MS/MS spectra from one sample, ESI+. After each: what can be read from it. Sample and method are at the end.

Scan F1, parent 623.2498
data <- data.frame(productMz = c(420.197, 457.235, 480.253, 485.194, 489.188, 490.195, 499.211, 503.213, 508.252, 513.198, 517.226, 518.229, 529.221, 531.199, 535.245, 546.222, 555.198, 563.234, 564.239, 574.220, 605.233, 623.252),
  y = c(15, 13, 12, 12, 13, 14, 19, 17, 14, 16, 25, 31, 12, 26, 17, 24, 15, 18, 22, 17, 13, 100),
  label = c("C29H26NO2+", NA, "C32H34NO3+", NA, NA, "C27H28N3O6+", NA, NA, NA, NA, "C34H31NO4+•", "C29H32N3O6+", NA, "C29H29N3O7+•", NA, "C30H32N3O7+ loss of C5H3N", "C31H29N3O7+•", NA, NA, "C34H30N4O5+•", NA, "precursor"))
Result: Tentative composition C35H35N4O7+. A better scan would help confirm this. It comes off at 21.5 min.

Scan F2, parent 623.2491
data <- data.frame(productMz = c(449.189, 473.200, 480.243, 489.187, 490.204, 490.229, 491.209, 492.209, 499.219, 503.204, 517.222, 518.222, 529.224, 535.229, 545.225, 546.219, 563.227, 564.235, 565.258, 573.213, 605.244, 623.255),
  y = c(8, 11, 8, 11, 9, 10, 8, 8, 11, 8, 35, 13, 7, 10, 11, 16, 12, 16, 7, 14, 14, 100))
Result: Precursor loses C5H8O4 to 491.209. Formula: undetermined. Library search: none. It comes off at 21.6 min.

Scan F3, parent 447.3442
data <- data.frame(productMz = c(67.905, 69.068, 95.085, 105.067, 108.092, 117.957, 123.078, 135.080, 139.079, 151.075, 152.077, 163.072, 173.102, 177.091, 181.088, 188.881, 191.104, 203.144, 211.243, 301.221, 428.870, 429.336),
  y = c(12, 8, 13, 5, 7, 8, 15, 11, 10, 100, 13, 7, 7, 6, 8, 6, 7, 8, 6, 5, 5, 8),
  label = c(NA, NA, "C7H11+", NA, NA, NA, NA, "C9H11O+", NA, "C9H11O2+", NA, NA, NA, "C11H13O2+", NA, NA, NA, NA, NA, NA, NA, "C28H45O3+ loss of H2O"))
Result: Likely formula C28H46O4 ([M+H]+, ion C28H47O4+). Class: Prenol lipids. It comes off at 21.8 min.
Possible structures for C28H46O4 [M+H]+ (probability): 0.12 13'-Carboxy-gamma-tocopherol, Cc1c(O)cc2c(c1C)OC(C)(CCCC(C)CCCC(C)CCCC(C)C(=O)O)CC2; 0.04 COc1cc(C)c2c(c1)CCC(C)(CCCC(C)CCCC(C)CCCC(C)C(=O)O)O2; 0.84 not listed

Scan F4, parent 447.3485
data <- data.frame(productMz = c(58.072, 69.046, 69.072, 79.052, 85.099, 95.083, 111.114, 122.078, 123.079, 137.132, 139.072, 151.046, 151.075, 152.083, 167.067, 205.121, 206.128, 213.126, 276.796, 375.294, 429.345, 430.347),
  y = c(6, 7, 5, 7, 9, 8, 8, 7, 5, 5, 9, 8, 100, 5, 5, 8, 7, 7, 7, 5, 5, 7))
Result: Candidate ion formulas, none certain: C25H51O4S+ (score 0.08, explains 33%). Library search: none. It comes off at 21.8 min.

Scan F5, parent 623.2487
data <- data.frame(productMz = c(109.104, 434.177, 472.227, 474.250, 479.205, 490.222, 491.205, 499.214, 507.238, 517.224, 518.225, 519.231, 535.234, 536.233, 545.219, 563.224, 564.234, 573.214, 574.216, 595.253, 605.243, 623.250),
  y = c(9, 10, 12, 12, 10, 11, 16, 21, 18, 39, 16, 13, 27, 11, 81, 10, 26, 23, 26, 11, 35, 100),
  label = c(NA, NA, "C33H30NO2+", NA, NA, "C29H32NO6+", NA, NA, NA, NA, NA, NA, "C32H31N4O4+ loss of C3H4O3", NA, NA, NA, "C33H32N4O5+•", "C34H29N4O5+ loss of CH6O2", NA, "C34H35N4O6+ loss of CO", NA, NA))
Result: Tentative composition C35H35N4O7+. Class: Tetrapyrroles and derivatives. It comes off at 22.3 min.
Possible structures for C35H34N4O7 [M+H]+ (probability): 0.09 CCC1=C(C)c2cc3nc(cc4[nH]c(c5c6[nH]c(cc1n2)c(C)c6C(=O)OC5=O)C(CCC(=O)OC)C4C)C(C)=C3C=CC(=O)O; 0.03 C=Cc1c(C)c2cc3nc(c4c5[nH]c(cc6nc(cc1[nH]2)C(C)(O)C6(O)CC)c(C)c5C(O)=C4C(=O)OC)C(C=CC(=O)O)=C3C (in silico); 0.88 not listed

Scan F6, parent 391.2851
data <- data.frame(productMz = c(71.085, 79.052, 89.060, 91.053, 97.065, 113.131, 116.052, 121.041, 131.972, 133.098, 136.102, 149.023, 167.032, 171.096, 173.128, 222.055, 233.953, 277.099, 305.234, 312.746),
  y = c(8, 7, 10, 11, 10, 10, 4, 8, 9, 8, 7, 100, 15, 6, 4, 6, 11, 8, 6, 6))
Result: Small ions: 97.065 C6H9O+, 89.060 C4H9O2+, 71.085 C5H11+. Formula: undetermined. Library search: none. It comes off at 22.4 min.

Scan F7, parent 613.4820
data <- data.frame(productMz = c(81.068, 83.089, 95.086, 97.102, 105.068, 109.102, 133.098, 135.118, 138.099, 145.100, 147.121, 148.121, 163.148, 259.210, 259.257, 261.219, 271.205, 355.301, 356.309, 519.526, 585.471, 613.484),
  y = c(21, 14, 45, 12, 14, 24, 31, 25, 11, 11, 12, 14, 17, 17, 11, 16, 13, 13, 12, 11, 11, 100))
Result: The ion is C39H65O5+. A better scan would help confirm this. It comes off at 22.6 min.

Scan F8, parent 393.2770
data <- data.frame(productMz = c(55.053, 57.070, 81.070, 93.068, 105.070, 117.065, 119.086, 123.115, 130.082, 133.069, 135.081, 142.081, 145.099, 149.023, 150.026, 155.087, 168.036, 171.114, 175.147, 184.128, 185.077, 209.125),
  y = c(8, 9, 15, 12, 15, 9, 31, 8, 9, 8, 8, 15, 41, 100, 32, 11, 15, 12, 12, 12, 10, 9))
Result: Tentative composition C27H37O2+. A better scan would help confirm this. Some main peaks are unassigned, so the spectrum may be mixed. It comes off at 22.6 min.

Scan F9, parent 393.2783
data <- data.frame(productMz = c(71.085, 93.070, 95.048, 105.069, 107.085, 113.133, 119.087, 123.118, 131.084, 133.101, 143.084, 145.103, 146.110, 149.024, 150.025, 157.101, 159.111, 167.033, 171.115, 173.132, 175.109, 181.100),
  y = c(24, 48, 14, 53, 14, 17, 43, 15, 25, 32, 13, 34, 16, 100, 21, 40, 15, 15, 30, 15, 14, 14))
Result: Small ions: 173.132 C13H17+, 157.101 C12H13+, 133.101 C10H13+, 113.133 C8H17+, 93.070 C7H9+. Formula: undetermined. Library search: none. It comes off at 22.7 min.

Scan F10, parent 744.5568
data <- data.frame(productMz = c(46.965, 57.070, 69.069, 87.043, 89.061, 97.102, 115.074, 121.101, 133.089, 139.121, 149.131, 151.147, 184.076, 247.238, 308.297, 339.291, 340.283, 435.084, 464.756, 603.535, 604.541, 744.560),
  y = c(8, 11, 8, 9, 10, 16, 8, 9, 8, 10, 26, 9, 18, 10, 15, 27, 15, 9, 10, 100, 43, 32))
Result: Small ions: 121.101 C9H13+, 97.102 C7H13+, 57.070 C4H9+. Formula: undetermined. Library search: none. It comes off at 22.7 min.

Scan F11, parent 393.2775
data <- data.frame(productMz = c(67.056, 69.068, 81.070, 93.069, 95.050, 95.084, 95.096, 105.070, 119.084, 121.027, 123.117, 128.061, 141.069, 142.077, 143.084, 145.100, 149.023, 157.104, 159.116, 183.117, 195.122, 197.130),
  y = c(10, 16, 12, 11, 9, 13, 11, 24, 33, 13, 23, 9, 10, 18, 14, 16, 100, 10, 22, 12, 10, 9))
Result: Tentative composition C27H37O2+. It comes off at 22.7 min.

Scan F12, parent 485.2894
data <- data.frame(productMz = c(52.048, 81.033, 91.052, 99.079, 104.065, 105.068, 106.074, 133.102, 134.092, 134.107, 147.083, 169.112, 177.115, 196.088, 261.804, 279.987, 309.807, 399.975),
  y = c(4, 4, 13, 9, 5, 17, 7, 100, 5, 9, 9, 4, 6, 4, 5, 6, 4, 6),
  label = c(NA, "C5H5O+", NA, NA, NA, NA, NA, "C10H13+", NA, NA, NA, NA, NA, NA, NA, NA, NA, NA))
Result: [M+H]+ of C29H40O6; best candidate, uncertain: CCCc1ccc(C2OC(C(O)CO)C3OC(c4ccc(CCC)cc4)OC(CCC)C3O2)cc1. A better scan would help confirm this. It comes off at 22.7 min.
Possible structures for C29H40O6 [M+H]+ (probability): 0.56 CCCc1ccc(C2OC(C(O)CO)C3OC(c4ccc(CCC)cc4)OC(CCC)C3O2)cc1; 0.44 not listed

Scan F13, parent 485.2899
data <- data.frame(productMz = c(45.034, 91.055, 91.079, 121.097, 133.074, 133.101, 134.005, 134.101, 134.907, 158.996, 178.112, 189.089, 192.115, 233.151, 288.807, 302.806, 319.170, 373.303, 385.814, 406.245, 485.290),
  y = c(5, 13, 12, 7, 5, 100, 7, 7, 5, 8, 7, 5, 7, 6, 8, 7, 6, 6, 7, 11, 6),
  label = c("C2H5O+", NA, NA, NA, NA, "C10H13+", NA, NA, NA, NA, NA, NA, NA, NA, NA, NA, NA, NA, NA, NA, "precursor"))
Result: [M+H]+ of C29H40O6; best candidate, uncertain: CCCc1ccc(C2OC(C(O)CO)C3OC(c4ccc(CCC)cc4)OC(CCC)C3O2)cc1. A better scan would help confirm this. It comes off at 22.7 min.
Possible structures for C29H40O6 [M+H]+ (probability): 0.52 CCCc1ccc(C2OC(C(O)CO)C3OC(c4ccc(CCC)cc4)OC(CCC)C3O2)cc1; 0.48 not listed

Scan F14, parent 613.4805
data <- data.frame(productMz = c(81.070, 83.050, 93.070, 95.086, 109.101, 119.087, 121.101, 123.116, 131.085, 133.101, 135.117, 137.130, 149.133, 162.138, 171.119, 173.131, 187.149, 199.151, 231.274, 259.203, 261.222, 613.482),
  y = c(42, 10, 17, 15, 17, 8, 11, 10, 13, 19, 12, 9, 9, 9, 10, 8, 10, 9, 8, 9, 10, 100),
  label = c("C6H9+", "C5H7O+", "C7H9+", "C7H11+", "C8H13+", NA, "C9H13+", "C9H15+", "C10H11+", "C10H13+", "C10H15+", NA, "C11H17+", NA, NA, NA, NA, NA, NA, NA, "C18H29O+", "precursor"))
Result: Tentative composition C39H65O5+. It comes off at 22.8 min.

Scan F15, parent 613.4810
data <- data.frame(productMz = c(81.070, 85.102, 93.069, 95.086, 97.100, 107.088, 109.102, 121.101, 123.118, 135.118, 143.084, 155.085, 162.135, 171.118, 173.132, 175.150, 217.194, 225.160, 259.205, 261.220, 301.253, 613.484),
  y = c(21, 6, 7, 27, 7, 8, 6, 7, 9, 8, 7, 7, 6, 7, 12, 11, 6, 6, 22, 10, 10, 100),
  label = c("C6H9+", "C6H13+", "C7H9+", "C7H11+", NA, NA, "C8H13+", "C9H13+", NA, NA, NA, "C12H11+", NA, NA, "C13H17+", NA, "C16H25+", NA, "C18H27O+", NA, "C21H33O+", "precursor"))
Result: Tentative composition C39H65O5+. It comes off at 22.8 min.

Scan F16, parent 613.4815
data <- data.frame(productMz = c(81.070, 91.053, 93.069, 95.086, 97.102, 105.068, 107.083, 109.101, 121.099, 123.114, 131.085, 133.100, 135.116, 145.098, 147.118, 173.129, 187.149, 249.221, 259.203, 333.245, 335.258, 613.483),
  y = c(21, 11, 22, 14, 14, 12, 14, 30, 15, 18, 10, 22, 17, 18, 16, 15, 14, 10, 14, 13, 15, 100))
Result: The ion is C39H65O5+. A better scan would help confirm this. It comes off at 22.8 min.

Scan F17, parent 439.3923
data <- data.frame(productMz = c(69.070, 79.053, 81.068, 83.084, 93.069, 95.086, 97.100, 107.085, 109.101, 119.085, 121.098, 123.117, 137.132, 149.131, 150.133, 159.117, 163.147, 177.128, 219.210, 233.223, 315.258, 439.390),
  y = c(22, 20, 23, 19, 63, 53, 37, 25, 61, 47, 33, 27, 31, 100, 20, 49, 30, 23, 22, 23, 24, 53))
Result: Small ions: 159.117 C12H15+, 137.132 C10H17+, 123.117 C9H15+, 119.085 C9H11+, 109.101 C8H13+, 107.085 C8H11+, 95.086 C7H11+, 69.070 C5H9+. Formula: undetermined. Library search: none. It comes off at 22.8 min.

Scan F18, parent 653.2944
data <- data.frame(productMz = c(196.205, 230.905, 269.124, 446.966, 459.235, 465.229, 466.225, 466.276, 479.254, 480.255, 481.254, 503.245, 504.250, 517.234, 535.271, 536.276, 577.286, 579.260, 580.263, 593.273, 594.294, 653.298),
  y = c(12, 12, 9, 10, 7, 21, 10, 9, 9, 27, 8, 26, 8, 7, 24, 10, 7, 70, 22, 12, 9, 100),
  label = c("C13H26N+", NA, "C11H17N4O4+", NA, "C24H33N3O6+•", NA, "C30H30N2O3+•", NA, "C28H35N2O5+", NA, NA, NA, NA, "C30H33N2O6+", NA, NA, NA, "C34H35N4O5+ loss of C3H6O2", NA, "C35H37N4O5+ loss of C2H4O2", "C36H40N3O5+ loss of CHNO2", "precursor"))
Result: Likely formula C37H40N4O7 ([M+H]+, ion C37H41N4O7+). A better scan would help confirm this. It comes off at 22.9 min.

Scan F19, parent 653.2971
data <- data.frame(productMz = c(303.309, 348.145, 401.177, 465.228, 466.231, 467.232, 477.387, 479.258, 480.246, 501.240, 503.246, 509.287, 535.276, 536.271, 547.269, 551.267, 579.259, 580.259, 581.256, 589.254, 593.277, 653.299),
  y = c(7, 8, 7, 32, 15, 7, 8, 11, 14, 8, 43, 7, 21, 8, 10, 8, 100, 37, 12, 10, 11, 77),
  label = c(NA, "C18H22NO6+", NA, NA, NA, NA, NA, "C33H35O3+", NA, NA, "C34H33NO3+•", NA, NA, NA, NA, NA, "C34H35N4O5+ loss of C3H6O2", "C35H36N2O6+•", "C37H33N4O3+ loss of H8O4", "C36H35N3O5+•", "C35H37N4O5+ loss of C2H4O2", "precursor"))
Result: Tentative composition C37H41N4O7+. A better scan would help confirm this. It comes off at 22.9 min.

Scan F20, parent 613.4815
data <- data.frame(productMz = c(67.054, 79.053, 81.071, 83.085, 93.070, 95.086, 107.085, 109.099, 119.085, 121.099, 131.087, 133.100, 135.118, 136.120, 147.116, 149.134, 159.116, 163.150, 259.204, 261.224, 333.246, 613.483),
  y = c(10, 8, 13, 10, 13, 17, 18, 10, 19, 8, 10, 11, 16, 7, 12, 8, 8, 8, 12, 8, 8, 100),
  label = c("C5H7+", "C6H7+", NA, "C6H11+", "C7H9+", "C7H11+", "C8H11+", NA, "C9H11+", NA, NA, NA, NA, NA, "C11H15+", NA, "C12H15+", NA, "C18H27O+", NA, NA, "precursor"))
Result: Likely formula C39H64O5 ([M+H]+, ion C39H65O5+). Class: Glycerolipids. A better scan would help confirm this. It comes off at 22.9 min.

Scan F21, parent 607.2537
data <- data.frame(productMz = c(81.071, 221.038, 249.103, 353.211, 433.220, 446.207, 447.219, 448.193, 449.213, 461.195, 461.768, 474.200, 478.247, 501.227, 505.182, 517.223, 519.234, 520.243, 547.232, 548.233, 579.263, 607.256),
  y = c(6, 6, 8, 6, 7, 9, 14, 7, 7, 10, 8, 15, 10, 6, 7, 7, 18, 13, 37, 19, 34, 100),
  label = c(NA, NA, "C16H13N2O+", "C23H29O3+", NA, "C26H28N3O4+", NA, "C33H24N2+•", "C34H27N+•", NA, NA, "C27H28N3O5+", "C31H32N3O2+", NA, NA, "C32H29N4O3+ loss of C3H6O3", NA, NA, "C33H31N4O4+ loss of C2H4O2", NA, NA, "precursor"))
Result: Tentative composition C35H35N4O6+. A better scan would help confirm this. It comes off at 22.9 min.

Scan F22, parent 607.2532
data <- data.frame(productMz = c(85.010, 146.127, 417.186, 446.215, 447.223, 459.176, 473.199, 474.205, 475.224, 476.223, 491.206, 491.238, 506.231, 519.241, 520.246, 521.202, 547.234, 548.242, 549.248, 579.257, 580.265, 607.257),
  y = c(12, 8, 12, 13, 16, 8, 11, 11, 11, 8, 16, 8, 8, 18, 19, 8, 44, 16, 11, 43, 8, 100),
  label = c(NA, NA, "C30H25O2+", NA, NA, "C26H25N3O5+•", "C32H27NO3+•", "C32H28NO3+", "C28H31N2O5+", "C32H30NO3+", "C30H27N4O3+", NA, "C33H32NO4+", "C34H33NO4+•", NA, NA, "C33H31N4O4+ loss of C2H4O2", NA, "C33H33N4O4+ loss of C2H2O2", "C34H35N4O5+ loss of CO", NA, "precursor"))
Result: Tentative composition C35H35N4O6+. A better scan would help confirm this. It comes off at 22.9 min.

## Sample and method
MS platform: Bruker Daltonics maXis series
Run details: run type: pooled QC; method: concentrated injection, positive mode
Study: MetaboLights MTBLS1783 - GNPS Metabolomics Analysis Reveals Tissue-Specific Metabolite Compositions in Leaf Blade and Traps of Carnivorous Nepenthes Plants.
